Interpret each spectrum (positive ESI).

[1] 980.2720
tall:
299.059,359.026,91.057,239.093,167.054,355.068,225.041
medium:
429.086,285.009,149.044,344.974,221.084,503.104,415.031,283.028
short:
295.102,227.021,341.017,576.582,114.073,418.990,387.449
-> Reads as siloxane background ion. It comes off at 468 s.

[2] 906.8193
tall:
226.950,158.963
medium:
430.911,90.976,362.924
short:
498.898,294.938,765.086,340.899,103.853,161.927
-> Reads as salt cluster ion (C13H13O26Na14+). A better scan would help confirm this. It comes off at 478 s.

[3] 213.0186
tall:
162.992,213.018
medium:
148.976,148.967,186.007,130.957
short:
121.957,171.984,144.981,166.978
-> Reads as inorganic or metal-containing ion. It comes off at 484 s.

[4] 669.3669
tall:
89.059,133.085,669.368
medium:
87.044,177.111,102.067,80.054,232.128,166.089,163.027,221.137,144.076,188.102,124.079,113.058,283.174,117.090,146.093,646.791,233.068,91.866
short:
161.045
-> No formula scored well. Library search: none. It comes off at 485 s.

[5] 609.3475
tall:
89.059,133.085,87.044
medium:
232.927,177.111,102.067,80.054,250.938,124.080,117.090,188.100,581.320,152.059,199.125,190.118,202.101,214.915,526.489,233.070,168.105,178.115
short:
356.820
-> No formula scored well. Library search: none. It comes off at 485 s.

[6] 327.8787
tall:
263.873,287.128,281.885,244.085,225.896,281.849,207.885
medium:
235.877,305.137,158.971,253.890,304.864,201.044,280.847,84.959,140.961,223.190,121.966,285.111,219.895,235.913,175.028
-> Reads as inorganic or metal-containing ion. It comes off at 486 s.

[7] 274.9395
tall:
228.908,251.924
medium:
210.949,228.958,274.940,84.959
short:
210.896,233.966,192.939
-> Reads as inorganic or metal-containing ion. It comes off at 487 s.

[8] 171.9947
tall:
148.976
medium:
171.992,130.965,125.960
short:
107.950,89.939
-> Reads as inorganic or metal-containing ion. It comes off at 488 s.

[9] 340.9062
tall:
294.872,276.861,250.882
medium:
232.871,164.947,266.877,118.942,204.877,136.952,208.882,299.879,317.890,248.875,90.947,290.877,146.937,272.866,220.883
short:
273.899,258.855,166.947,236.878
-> Reads as inorganic or metal-containing ion. It comes off at 489 s.

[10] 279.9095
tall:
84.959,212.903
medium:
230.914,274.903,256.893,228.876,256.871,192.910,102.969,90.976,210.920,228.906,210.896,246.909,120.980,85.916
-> Reads as inorganic or metal-containing ion. It comes off at 489 s.

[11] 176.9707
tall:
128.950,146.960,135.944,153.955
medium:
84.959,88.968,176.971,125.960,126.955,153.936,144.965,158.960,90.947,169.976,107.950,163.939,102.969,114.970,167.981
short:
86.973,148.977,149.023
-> Reads as inorganic or metal-containing ion. It comes off at 494 s.

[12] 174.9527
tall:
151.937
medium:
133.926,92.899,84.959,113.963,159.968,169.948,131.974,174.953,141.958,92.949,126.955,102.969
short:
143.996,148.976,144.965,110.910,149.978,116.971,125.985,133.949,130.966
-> Reads as inorganic or metal-containing ion. It comes off at 496 s.

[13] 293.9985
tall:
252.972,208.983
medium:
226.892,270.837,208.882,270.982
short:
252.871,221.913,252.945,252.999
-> Reads as inorganic or metal-containing ion. It comes off at 510 s.

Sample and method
Instrument: Q Exactive
This injection: run type: blank
Data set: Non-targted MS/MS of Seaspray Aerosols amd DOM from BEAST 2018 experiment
Keywords: DOM, Seaspray, Aerosol
Repository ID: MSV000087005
